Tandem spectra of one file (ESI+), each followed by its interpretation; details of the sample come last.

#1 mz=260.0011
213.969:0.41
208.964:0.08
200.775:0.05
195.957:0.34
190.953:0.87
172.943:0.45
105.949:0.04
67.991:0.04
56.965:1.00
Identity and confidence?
Likely inorganic or metal-containing ion. Elutes at 858 s.

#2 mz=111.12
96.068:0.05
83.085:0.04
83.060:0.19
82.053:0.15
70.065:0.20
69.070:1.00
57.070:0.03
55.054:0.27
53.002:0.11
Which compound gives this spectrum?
Formula: undetermined. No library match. Elutes at 859 s.

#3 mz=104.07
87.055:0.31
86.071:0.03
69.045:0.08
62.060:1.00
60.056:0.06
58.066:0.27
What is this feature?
By mass alone: 62.060 C2H8NO+, 58.066 C3H8N+. Formula: undetermined. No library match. Elutes at 861 s.

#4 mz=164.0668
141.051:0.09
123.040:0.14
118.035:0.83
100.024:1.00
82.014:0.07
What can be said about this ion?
Probably not a sample metabolite as such: magnesium adduct ion, MgC6H10N3O+. Elutes at 865 s.

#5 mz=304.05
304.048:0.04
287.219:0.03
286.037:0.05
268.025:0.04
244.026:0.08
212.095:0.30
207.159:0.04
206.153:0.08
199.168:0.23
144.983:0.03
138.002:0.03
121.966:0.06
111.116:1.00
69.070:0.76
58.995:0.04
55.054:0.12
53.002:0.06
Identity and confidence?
By mass alone: 69.070 C5H9+, 55.054 C4H7+. Formula: undetermined. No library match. Elutes at 866 s.

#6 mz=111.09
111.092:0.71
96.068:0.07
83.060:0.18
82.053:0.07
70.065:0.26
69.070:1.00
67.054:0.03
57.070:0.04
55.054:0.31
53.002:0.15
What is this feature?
By mass alone: 83.060 C4H7N2+, 70.065 C4H8N+, 69.070 C5H9+, 55.054 C4H7+. Formula: undetermined. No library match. Elutes at 867 s.

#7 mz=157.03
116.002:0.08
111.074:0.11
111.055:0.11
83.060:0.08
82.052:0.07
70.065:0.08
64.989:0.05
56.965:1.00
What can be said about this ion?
By mass alone: 111.055 C5H7N2O+, 83.060 C4H7N2+. Formula: undetermined. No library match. Elutes at 867 s.

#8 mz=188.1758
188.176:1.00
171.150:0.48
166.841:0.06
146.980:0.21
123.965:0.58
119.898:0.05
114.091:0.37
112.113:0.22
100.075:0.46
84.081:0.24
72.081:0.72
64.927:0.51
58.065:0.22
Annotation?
By mass alone: 171.150 C9H19N2O+, 114.091 C6H12NO+, 100.075 C5H10NO+, 84.081 C5H10N+, 72.081 C4H10N+, 58.065 C3H8N+. Formula: undetermined. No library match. Elutes at 872 s.

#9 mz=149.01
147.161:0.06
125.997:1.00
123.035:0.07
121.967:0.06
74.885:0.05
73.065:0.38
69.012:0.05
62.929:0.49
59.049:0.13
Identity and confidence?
Formula: undetermined. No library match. Elutes at 873 s.

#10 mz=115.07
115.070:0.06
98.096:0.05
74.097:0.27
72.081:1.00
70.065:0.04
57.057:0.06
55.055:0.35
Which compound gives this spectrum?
Formula: undetermined. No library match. Elutes at 873 s.

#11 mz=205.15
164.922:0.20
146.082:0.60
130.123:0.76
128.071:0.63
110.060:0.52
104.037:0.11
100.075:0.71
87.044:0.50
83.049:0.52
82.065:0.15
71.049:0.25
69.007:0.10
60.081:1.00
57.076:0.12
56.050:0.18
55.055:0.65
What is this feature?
By mass alone: 60.081 C3H10N+, 56.050 C3H6N+. Formula: undetermined. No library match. Elutes at 874 s.

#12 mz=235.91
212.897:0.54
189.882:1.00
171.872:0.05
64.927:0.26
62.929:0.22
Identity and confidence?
Likely inorganic or metal-containing ion. Elutes at 874 s.

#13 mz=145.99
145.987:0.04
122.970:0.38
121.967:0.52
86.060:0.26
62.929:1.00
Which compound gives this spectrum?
Likely inorganic or metal-containing ion. Elutes at 875 s.

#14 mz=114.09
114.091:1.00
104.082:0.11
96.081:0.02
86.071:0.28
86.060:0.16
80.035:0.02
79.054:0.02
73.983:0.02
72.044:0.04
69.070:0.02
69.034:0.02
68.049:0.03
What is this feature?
By mass alone: 96.081 C6H10N+, 86.071 C3H8N3+, 86.060 C4H8NO+, 72.044 C3H6NO+, 69.070 C5H9+, 69.034 C4H5O+, 68.049 C4H6N+. Formula: undetermined. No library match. Elutes at 879 s.

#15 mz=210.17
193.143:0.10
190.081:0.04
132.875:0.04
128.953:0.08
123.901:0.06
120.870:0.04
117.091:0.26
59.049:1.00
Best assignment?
Formula: undetermined. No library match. Elutes at 879 s.

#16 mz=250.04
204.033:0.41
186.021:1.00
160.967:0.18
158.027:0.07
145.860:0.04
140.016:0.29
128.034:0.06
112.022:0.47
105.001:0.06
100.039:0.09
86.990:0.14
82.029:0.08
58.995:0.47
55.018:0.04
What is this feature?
Formula: undetermined. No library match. Elutes at 879 s.

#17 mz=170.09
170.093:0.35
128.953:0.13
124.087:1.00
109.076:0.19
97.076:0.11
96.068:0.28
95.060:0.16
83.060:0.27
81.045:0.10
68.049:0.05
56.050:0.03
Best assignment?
Formula: undetermined. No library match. Elutes at 880 s.

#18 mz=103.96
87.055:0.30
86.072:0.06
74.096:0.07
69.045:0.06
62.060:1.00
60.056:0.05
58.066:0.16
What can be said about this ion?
Formula: undetermined. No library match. Elutes at 881 s.

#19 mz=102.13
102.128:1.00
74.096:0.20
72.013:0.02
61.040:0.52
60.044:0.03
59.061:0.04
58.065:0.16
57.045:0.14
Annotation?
By mass alone: 58.065 C3H8N+. Formula: undetermined. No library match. Elutes at 883 s.

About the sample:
Organism: Homo sapiens
Acquired on: Q Exactive
Preparation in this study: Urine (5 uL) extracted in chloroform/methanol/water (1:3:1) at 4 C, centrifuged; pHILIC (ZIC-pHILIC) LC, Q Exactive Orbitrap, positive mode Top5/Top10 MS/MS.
Smoking: NonSmoker
Extract: chloroform/methanol/water (1:3:1)
Clinical group: resistant hypertension patients
Material: urine
Method: pHILIC, Q Exactive, positive mode MS/MS
Project: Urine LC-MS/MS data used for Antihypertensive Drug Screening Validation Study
